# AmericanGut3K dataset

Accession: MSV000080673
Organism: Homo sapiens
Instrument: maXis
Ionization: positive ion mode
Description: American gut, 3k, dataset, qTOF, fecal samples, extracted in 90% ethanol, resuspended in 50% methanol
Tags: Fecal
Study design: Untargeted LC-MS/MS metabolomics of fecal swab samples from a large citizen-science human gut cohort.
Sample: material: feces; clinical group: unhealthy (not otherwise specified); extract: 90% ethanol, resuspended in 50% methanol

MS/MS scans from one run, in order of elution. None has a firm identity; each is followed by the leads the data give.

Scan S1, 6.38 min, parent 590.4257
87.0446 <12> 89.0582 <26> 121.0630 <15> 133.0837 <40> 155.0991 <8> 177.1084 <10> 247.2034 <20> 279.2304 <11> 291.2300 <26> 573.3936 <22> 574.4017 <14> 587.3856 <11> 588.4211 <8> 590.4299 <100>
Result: Mass differences fit NH3 to 573.3936. By mass alone: 89.0582 C4H9O2+, 87.0446 C4H7O2+. Commonly read as 89.0582 (polyethylene glycol unit), though other structures fit. Tentative formulas, best first: C31H60NO9+ 0.32.

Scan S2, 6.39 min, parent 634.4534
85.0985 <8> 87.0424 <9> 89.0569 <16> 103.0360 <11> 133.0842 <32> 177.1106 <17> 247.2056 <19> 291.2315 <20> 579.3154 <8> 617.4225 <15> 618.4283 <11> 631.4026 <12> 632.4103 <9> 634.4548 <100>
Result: Mass differences fit NH3 to 617.4225. By mass alone: 103.0360 C4H7O3+, 89.0569 C4H9O2+, 87.0424 C4H7O2+, 85.0985 C6H13+. Commonly read as 89.0569 (polyethylene glycol unit), though other structures fit. Tentative formulas, best first: C33H64NO10+ 0.09.

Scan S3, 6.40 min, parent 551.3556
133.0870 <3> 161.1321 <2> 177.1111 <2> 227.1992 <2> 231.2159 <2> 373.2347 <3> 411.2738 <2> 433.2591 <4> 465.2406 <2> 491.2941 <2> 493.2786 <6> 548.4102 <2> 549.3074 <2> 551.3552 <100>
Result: Best ion formula, uncertain: C29H52NaO8+. This ion alone may not settle the call.

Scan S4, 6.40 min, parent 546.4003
85.1013 <9>(C6H13+) 89.0578 <32> 121.0630 <26>(C8H9O+) 133.0847 <32> 165.0872 <11> 231.2086 <16>(C17H27+) 247.2068 <27> 291.2310 <29>(C19H31O2+) 403.2325 <13>(C20H35O8+) 411.2739 <11> 471.2952 <18> 529.3751 <86> 530.3831 <19> 546.3957 <100>(precursor)
Result: C29H56NO8+; most likely C29H52O8 as [M+NH4]+. No structure assigned. Likely class: Phenol ethers. (p = 0.74).
Chance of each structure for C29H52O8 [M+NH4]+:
  CCCCCCCCCc1ccc(OCCOCCOCCOCCOCCOCCOCCO)cc1 43%
  CCCCCCCCCc1ccccc1OCCOCCOCCOCCOCCOCCOCCO 5%
  none of these 52%

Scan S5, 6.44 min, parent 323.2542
85.1007 <4>(C6H13+) 97.1002 <3>(C7H13+) 125.0955 <2>(C8H13O+) 135.1157 <2>(C10H15+) 139.1093 <3> 149.1314 <4>(C11H17+) 153.1259 <2>(C10H17O+) 163.1458 <2> 181.1570 <2>(C12H21O+) 213.1829 <2>(C13H25O2+) 247.2408 <7>(C18H31+) 265.2504 <15> 283.2617 <20>(C18H35O2+) 323.2547 <100>(precursor)
Result: Best ion formula, uncertain: C18H36NaO3+. (p = 0.85)

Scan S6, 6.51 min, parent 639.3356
131.0824 <4> 257.2248 <5>(C19H29+) 339.2208 <7> 357.2302 <9> 399.2520 <5>(C18H39O9+) 459.2709 <6> 460.2713 <4> 519.2905 <9> 520.2966 <5> 579.3129 <28> 580.3196 <9> 636.3930 <5> 637.3607 <13> 639.3344 <100>(precursor)
Result: Best ion formula, uncertain: C31H52NaO12+. This scan alone may not settle the call. (p = 0.79)

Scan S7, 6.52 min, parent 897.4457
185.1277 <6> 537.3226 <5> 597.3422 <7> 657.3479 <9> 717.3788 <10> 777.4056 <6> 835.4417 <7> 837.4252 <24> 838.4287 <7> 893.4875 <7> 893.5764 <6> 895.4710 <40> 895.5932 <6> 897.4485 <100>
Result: Mass differences fit C2H4O2 to 837.4252, C6H12O6 to 717.3788.

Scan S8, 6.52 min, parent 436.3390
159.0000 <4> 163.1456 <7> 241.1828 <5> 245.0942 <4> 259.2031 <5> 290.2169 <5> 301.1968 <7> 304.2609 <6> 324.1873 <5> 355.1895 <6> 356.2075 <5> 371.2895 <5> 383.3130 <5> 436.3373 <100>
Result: Composition C24H47NNaO4+; not identified further. This ion alone may not settle the call.

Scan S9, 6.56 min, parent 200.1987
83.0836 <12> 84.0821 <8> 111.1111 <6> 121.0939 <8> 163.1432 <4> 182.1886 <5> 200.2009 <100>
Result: Composition C12H26NO+; not identified further. This scan alone may not settle the call.

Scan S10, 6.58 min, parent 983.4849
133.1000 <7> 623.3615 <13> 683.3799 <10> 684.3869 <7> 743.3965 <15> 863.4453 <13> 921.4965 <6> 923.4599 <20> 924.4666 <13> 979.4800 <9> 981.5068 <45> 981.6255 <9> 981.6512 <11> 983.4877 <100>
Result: Mass differences fit C2H4O2 to 923.4599.

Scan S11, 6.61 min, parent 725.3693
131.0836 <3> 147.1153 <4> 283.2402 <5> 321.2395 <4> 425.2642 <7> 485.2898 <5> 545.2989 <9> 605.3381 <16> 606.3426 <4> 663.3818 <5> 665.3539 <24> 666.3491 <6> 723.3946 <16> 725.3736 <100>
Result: Mass differences fit C6H12O6 to 545.2989.

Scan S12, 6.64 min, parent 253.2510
81.0680 <11>(C6H9+) 85.0616 <5> 95.0815 <12> 109.1007 <17>(C8H13+) 111.1143 <10>(C8H15+) 123.1138 <11>(C9H15+) 124.1149 <5> 141.1256 <79>(C9H17O+) 151.1520 <8> 165.1564 <5> 169.1512 <5> 197.1960 <4> 235.2359 <9> 253.2518 <100>(precursor)
Result: Composition C17H33O+; not identified further. This scan alone may not settle the call. (p = 0.92)

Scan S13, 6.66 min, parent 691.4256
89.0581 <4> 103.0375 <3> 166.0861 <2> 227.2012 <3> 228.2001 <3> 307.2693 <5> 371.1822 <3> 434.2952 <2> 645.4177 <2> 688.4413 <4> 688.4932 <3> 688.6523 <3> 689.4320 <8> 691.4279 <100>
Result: Mass differences fit CH2O2 to 645.4177. By mass alone: 103.0375 C4H7O3+, 89.0581 C4H9O2+. Commonly read as 89.0581 (polyethylene glycol unit), though other structures fit.

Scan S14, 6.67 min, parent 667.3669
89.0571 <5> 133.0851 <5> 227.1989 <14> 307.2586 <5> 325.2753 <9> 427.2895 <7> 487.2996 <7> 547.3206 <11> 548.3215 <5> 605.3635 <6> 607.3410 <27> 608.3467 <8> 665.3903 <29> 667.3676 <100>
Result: Mass differences fit C2H4O2 to 607.3410, C6H12O6 to 487.2996. By mass alone: 89.0571 C4H9O2+. Commonly read as 89.0571 (polyethylene glycol unit), though other structures fit.

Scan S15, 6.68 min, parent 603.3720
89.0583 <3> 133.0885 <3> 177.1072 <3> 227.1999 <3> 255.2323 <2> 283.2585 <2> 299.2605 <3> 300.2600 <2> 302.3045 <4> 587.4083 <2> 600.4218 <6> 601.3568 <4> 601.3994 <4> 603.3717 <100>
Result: Best ion formula, uncertain: C29H56NaO11+. This ion alone may not settle the call.

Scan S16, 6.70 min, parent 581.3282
81.0693 <4>(C6H9+) 121.1020 <4> 124.0797 <3> 133.0849 <4>(C6H13O3+) 227.1986 <54>(C14H27O2+) 255.2311 <4>(C16H31O2+) 341.2458 <5>(C23H33O2+) 401.2632 <10>(C25H37O4+) 461.2916 <22> 521.3073 <29>(C29H45O8+) 522.3109 <5> 579.3491 <19> 579.4989 <6> 581.3302 <100>(precursor)
Result: Best ion formula, uncertain: C31H49O10+. This scan alone may not settle the call. (p = 0.70)

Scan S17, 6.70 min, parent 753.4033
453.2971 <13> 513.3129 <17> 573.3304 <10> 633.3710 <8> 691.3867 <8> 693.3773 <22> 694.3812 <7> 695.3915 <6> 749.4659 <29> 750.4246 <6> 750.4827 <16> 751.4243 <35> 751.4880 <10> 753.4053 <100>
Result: Mass differences fit C2H4O2 to 693.3773, C6H12O6 to 573.3304.

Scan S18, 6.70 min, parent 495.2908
135.1154 <4>(C10H15+) 137.1347 <4> 165.0872 <4>(C8H14NaO2+) 373.2354 <3>(C23H33O4+) 373.2654 <7> 375.2484 <22> 376.2546 <9> 433.2921 <8>(C24H42NaO5+) 435.2715 <21> 436.2739 <11> 437.2343 <3> 492.0641 <4> 493.3096 <7> 495.2916 <100>(precursor)
Result: Best ion formula, uncertain: C25H44NaO8+. This scan alone may not settle the call. (p = 0.87)

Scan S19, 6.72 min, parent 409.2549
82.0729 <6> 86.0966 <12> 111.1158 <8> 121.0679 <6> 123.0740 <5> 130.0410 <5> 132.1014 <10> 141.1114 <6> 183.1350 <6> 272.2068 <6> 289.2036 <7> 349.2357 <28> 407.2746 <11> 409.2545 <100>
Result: By mass alone: 111.1158 C8H15+, 86.0966 C5H12N+. Commonly read as 86.0966 (leucine or isoleucine immonium), though other structures fit.

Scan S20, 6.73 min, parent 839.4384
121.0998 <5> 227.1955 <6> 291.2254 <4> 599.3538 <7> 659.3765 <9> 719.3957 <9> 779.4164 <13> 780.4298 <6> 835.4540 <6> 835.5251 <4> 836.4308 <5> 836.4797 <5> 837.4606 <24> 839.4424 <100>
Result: Mass differences fit C2H4O2 to 779.4164, C6H12O6 to 659.3765.

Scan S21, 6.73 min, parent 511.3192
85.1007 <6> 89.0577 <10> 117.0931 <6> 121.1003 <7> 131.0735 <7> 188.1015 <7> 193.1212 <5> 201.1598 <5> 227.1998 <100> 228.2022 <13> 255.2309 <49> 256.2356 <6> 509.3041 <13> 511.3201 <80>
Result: By mass alone: 121.1003 C9H13+, 89.0577 C4H9O2+, 85.1007 C6H13+.

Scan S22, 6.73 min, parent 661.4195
89.0591 <17>(C4H9O2+) 135.1194 <7> 146.0939 <6> 147.1144 <7>(C11H15+) 177.1073 <7> 228.2065 <6> 285.2531 <11>(C21H33+) 465.3261 <6>(C31H45O3+) 525.3483 <7>(C33H49O5+) 585.3721 <9>(C28H57O12+) 607.3463 <6> 658.4211 <7> 658.4851 <6> 661.4116 <100>(precursor)
Result: Best ion formula, uncertain: C34H61O12+. This scan alone may not settle the call. (p = 0.73)

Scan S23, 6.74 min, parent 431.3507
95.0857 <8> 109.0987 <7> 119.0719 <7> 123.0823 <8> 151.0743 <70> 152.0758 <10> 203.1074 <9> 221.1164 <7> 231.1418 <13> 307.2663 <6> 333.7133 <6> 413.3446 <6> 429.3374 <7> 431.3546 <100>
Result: By mass alone: 95.0857 C7H11+.

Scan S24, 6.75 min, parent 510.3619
89.0593 <4> 117.0933 <3> 211.2039 <5>(C14H27O+) 227.2003 <100>(C14H27O2+) 228.2023 <27> 255.2303 <58>(C16H31O2+) 256.2344 <11> 448.2728 <4> 465.3435 <6> 491.3741 <4> 500.8223 <4> 507.2891 <8> 508.2983 <11> 510.3662 <25>
Result: Best ion formula, uncertain: C25H52NO9+. (p = 0.66).
Chance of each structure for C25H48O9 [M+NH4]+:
  CCCCCCCCCCCC(=O)OCCOCCOCCOCCOCCOCC(=O)OC 42%
  CCCCCCCCCCCC(=O)OCCOCCOCCOCCOCCOCCC(=O)O 12%
  none of these 46%

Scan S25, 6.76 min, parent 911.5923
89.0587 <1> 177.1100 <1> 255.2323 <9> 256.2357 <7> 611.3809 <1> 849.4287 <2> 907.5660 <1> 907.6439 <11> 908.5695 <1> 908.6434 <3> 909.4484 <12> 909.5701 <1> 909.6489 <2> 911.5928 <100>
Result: Composition C44H88NaO17+; not identified further. This ion alone may not settle the call.

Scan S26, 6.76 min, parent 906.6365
87.0428 <4>(C4H7O2+) 89.0587 <9>(C4H9O2+) 95.0865 <2> 133.0836 <9>(C6H13O3+) 177.1135 <7> 227.1831 <2> 255.2301 <100>(C16H31O2+) 256.2350 <19> 299.2606 <3> 790.4551 <3> 849.4227 <7> 890.5823 <4> 904.6102 <3> 906.6381 <41>
Result: Likely CCCCCCCCCCCCCC(=O)OCCOCCOCCOCCOCCOCCOCCOCCOCCOCCOCCOCCOCCOCCOCCO or a close isomer (C44H88O17, [M+NH4]+). Likely class: Fatty Acyls. (p = 0.74).
Chance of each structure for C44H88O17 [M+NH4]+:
  CCCCCCCCCCCCCC(=O)OCCOCCOCCOCCOCCOCCOCCOCCOCCOCCOCCOCCOCCOCCOCCO 74%
  none of these 26%

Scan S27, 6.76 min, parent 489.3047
89.0571 <12>(C4H9O2+) 95.0829 <11>(C7H11+) 109.1003 <9>(C8H13+) 121.1046 <6> 133.0819 <9> 135.1153 <5>(C10H15+) 227.1993 <18>(C14H27O2+) 233.2262 <10>(C17H29+) 255.2294 <87>(C16H31O2+) 256.2343 <20> 486.2699 <7> 487.2754 <7> 487.3601 <50> 489.3032 <100>(precursor)
Result: Best ion formula, uncertain: C25H45O9+. The call may need more than this one scan. (p = 0.65)

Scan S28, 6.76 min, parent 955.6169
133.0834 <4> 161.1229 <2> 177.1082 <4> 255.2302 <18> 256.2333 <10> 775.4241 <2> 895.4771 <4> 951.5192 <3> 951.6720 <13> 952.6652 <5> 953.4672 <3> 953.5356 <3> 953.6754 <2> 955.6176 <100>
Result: Composition C46H92NaO18+; not identified further. This ion alone may not settle the call.

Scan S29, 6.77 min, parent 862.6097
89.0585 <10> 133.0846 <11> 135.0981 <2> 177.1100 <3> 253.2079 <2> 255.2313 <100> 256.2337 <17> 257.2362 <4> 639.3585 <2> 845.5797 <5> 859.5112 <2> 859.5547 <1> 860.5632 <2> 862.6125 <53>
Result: By mass alone: 89.0585 C4H9O2+. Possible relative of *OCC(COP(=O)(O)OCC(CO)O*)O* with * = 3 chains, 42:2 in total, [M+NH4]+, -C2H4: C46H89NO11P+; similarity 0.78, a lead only.
